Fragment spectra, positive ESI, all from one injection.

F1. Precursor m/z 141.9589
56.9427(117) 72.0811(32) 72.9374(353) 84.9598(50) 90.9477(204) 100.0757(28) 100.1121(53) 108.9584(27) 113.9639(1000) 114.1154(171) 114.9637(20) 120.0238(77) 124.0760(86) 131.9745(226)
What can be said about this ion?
Likely inorganic or metal-containing ion. It comes off at 0.6 min.

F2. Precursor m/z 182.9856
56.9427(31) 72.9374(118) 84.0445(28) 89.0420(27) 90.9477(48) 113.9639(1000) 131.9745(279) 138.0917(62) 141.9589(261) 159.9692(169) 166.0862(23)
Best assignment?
Likely inorganic or metal-containing ion. It comes off at 0.6 min.

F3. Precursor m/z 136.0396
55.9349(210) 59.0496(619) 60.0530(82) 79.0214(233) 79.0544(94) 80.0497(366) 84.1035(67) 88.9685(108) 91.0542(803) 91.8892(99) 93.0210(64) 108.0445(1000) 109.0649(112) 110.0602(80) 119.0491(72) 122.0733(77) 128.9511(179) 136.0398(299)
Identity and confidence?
Composition C7H6NO2+; not identified further. It comes off at 0.6 min.

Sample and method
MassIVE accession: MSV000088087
